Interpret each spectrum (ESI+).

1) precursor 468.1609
(110.0601;6) <C6H8NO+>
(122.0601;4)
(138.0550;31) <C7H8NO2+>
(166.0500;100) <C8H8NO3+>
(194.0448;22) <C9H8NO4+>
(226.0712;44) <C10H12NO5+>
Assignment: Tentatively HDMBOA, COc1ccc2c(c1)OC(O)C(=O)N2OC (C10H11NO5, [2M+NH4]+). This ion alone may not settle the call. It comes off at 1.9 min.

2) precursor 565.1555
(121.0284;13) <C7H5O2+>
(194.0449;12)
(295.0596;45) <C17H11O5+>
(307.0596;39) <C18H11O5+>
(321.0754;17) <C19H13O5+>
(325.0704;73) <C18H13O6+>
(333.0749;10)
(335.0911;11) <C20H15O5+>
(337.0703;49) <C19H13O6+>
(349.0709;57)
(351.0868;17) <C20H15O6+>
(355.0818;12) <C19H15O7+>
(361.0703;23)
(363.0871;19)
(373.0700;13)
(379.0815;100)
(391.0814;68)
(397.0921;36) <C21H17O8+>
(403.0811;18) <C23H15O7+>
(409.0921;85)
(415.0892;10) <C17H19O12+>
(421.0916;16) <C23H17O8+>
(427.1026;80) <C22H19O9+>
(433.0913;25) <C24H17O8+>
(445.0964;16) <C18H21O13+>
(451.1025;17) <C24H19O9+>
(457.1100;18)
(463.1028;13) <C25H19O9+>
(469.1133;16) <C24H21O10+ loss of C2H8O4>
(475.1030;13) <C26H19O9+ loss of H10O5>
(481.1131;37) <C25H21O10+ loss of CH8O4>
(493.1136;23) <C26H21O10+ loss of H8O4>
(499.1241;21) <C25H23O11+ loss of CH6O3>
(511.1233;52) <C26H23O11+ loss of 3 H2O>
(529.1335;30) <C26H25O12+ loss of 2 H2O>
(547.1437;14) <C26H27O13+ loss of H2O>
Assignment: Ion formula C26H29O14+; adduct and structure open. Likely class: Flavonoids. It comes off at 2.2 min.

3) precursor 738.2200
(85.0286;11) <C4H5O2+>
(140.0704;5) <C7H10NO2+>
(162.0760;6) <C6H12NO4+>
(200.0916;5) <C9H14NO4+>
(212.0920;44) <C10H14NO4+>
(230.1025;100) <C10H16NO5+>
(242.1019;9) <C11H16NO5+>
(248.1133;10) <C10H18NO6+>
(287.0546;5) <C15H11O6+>
(299.0543;27) <C16H11O6+>
(313.0326;12)
(315.0498;17) <C16H11O7+>
(323.0536;5)
(327.0501;17) <C17H11O7+>
(329.0652;13) <C17H13O7+>
(339.0496;6) <C18H11O7+>
(351.0506;11) <C19H11O7+>
(368.0764;6) <C19H14NO7+>
(376.1609;13) <C16H26NO9+>
(395.0756;11) <C21H15O8+>
(413.0867;18) <C21H17O9+>
(458.1097;8) <C22H20NO10+>
(512.1201;9) <C25H22NO11+>
(538.1353;7)
(556.1419;7)
(574.1578;14) <C27H28NO13+>
Assignment: C33H40NO18+; most likely C33H39NO18 as [M+H]+. No structure assigned. It comes off at 2.2 min.

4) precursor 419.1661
(110.0601;5) <C6H8NO+>
(123.0441;4)
(138.0550;4) <C7H8NO2+>
(166.0500;95) <C8H8NO3+>
(194.0449;100) <C9H8NO4+>
(212.0555;32) <C9H10NO5+>
Assignment: C17H27N2O10+; most likely C17H23NO10 as [M+NH4]+. No structure assigned. It comes off at 2.0 min.

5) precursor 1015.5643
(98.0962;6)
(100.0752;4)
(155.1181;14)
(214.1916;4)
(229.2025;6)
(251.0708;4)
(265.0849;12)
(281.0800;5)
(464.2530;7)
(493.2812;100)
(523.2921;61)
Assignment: Fragments with one fitting formula: 155.1181 C8H15N2O+, 98.0962 C6H12N+. No confident formula. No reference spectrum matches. It comes off at 2.2 min.

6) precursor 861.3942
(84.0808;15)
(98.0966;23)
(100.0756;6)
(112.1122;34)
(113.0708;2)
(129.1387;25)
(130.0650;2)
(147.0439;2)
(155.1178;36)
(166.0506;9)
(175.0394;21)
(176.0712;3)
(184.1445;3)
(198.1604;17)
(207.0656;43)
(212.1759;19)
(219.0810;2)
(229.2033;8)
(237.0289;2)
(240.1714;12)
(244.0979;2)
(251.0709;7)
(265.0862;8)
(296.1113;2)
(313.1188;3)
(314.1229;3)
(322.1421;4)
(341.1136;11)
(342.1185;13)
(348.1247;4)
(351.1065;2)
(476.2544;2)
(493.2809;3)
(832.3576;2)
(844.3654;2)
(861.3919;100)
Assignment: Fragments with one fitting formula: 155.1178 C8H15N2O+, 130.0650 C9H8N+, 129.1387 C7H17N2+, 113.0708 C5H9N2O+, 112.1122 C7H14N+, 100.0756 C5H10NO+, 98.0966 C6H12N+, 84.0808 C5H10N+. No confident formula. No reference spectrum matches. It comes off at 2.3 min.

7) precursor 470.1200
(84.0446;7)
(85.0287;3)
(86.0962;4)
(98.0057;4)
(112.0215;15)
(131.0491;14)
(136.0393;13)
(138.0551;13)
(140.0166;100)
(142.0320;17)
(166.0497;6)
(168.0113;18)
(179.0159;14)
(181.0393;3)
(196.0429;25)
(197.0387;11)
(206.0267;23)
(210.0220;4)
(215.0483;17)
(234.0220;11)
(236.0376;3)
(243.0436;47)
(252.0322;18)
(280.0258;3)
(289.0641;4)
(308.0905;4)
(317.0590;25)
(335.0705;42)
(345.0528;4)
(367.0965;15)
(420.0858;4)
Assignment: Fragments with one fitting formula: 138.0551 C7H8NO2+, 84.0446 C4H6NO+. No confident formula. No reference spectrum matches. It comes off at 2.3 min.

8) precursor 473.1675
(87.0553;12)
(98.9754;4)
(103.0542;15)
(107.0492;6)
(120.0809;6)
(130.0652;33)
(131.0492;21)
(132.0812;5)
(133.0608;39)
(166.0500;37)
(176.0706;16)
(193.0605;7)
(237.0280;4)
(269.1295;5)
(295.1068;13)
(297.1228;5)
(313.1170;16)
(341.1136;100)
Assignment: Fragments with one fitting formula: 132.0812 C9H10N+, 130.0652 C9H8N+, 120.0809 C8H10N+, 107.0492 C7H7O+, 103.0542 C8H7+, 87.0553 C3H7N2O+. No confident formula. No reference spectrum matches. It comes off at 2.3 min.

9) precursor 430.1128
(86.0613;18)
(299.0544;19) <C16H11O6+>
(311.0544;4) <C17H11O6+>
(314.0652;100) <C16H12NO6+>
(323.0547;4)
(327.0497;10) <C17H11O7+>
(329.0653;25) <C17H13O7+>
(368.0767;28) <C19H14NO7+ loss of C2H6O2>
(430.1122;6) <precursor>
Assignment: C21H20NO9+; most likely C21H19NO9 as [M+H]+. No structure assigned. It comes off at 2.2 min.

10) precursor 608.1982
(85.0285;9) <C4H5O2+>
(86.0602;18) <C4H8NO+>
(299.0545;23) <C16H11O6+>
(311.0542;4) <C17H11O6+>
(313.0338;4) <C16H9O7+>
(314.0653;100) <C16H12NO6+>
(327.0499;16) <C17H11O7+>
(329.0654;19) <C17H13O7+>
(339.0869;5) <C19H15O6+>
(345.0611;8) <C17H13O8+>
(367.0816;4) <C20H15O7+>
(368.0768;27) <C19H14NO7+>
(395.0766;13)
(413.0870;32) <C21H17O9+>
(430.1134;30) <C21H20NO9+>
(460.1245;5) <C22H22NO10+>
(576.1718;9) <C27H30NO13+ loss of CH4O>
Assignment: Tentative composition C28H34NO14+. A better scan would help confirm this. It comes off at 2.3 min.

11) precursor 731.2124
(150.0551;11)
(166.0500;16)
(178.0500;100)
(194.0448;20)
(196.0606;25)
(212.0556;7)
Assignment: Formula candidates: C23H44N2O22P+ 0.49; C25H39N4O21+ 0.48. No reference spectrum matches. It comes off at 2.0 min.

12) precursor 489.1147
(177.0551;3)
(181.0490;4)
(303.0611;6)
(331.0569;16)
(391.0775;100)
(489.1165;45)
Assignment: Formula candidates: C14H27N4O11P2+ 0.40; C23H25N2O6S2+ 0.21; C19H27ClNaO11+ 0.12. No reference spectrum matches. It comes off at 2.3 min.

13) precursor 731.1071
(119.0491;6) <C8H7O+>
(147.0441;64) <C9H7O2+>
(150.0549;8)
(169.0261;50) <C9H6NaO2+>
(178.0499;79)
(179.0540;11)
(180.0545;5)
(194.0446;4)
(196.0605;21)
(197.0639;5)
(213.0006;4)
(231.0113;100) <C6H8NaO8+>
(294.0280;6)
(312.0385;3)
(377.0480;52) <C15H14NaO10+>
Assignment: Ion formula C30H28NaO20+; adduct and structure open. A better scan would help confirm this. It comes off at 1.9 min.

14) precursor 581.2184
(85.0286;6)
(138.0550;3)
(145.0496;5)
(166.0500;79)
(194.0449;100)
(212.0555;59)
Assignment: Formula candidates: C23H37N2O15+ 0.61. Assuming C23H37N2O15+: fragments: 212.0555 C9H10NO5+, 194.0449 C9H8NO4+, 166.0500 C8H8NO3+, 145.0496 C6H9O4+, 85.0286 C4H5O2+. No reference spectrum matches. It comes off at 1.9 min.

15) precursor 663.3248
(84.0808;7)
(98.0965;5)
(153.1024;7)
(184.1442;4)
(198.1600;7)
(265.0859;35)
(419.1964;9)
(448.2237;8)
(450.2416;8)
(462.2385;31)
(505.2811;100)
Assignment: Fragments with one fitting formula: 153.1024 C8H13N2O+, 98.0965 C6H12N+, 84.0808 C5H10N+. No confident formula. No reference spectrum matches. It comes off at 2.3 min.

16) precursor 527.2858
(84.0809;10) <C5H10N+>
(99.0918;4) <C5H11N2+>
(100.0757;48) <C5H10NO+>
(112.1121;56) <C7H14N+>
(119.0490;9) <C8H7O+>
(122.0600;11) <C7H8NO+>
(147.0441;94) <C9H7O2+>
(150.0915;7) <C9H12NO+>
(171.1492;45) <C9H19N2O+>
(204.1024;4) <C12H14NO2+>
(218.1178;4) <C13H16NO2+>
(221.1650;46) <C13H21N2O+>
(296.1277;11) <C18H18NO3+>
(317.1853;6) <C18H25N2O3+>
(337.2596;19)
(367.2011;3)
(374.2450;5) <C21H32N3O3+>
(441.2853;5) <C25H37N4O3+ loss of C3H2O3>
(483.2965;100) <C27H39N4O4+ loss of CO2>
(527.2858;7) <precursor>
Assignment: C28H39N4O6+; most likely C28H38N4O6 as [M+H]+. No structure assigned. It comes off at 1.8 min.

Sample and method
Organism or sample type: Zea mays
Instrument: Q-Exactive
Study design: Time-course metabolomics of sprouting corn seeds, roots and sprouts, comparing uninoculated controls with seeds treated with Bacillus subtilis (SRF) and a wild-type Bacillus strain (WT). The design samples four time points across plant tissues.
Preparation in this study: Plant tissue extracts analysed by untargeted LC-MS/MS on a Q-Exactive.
Treatment: uninoculated control
Time: time point T4
Material: sprout
Title: Corn Time Laps II
Repository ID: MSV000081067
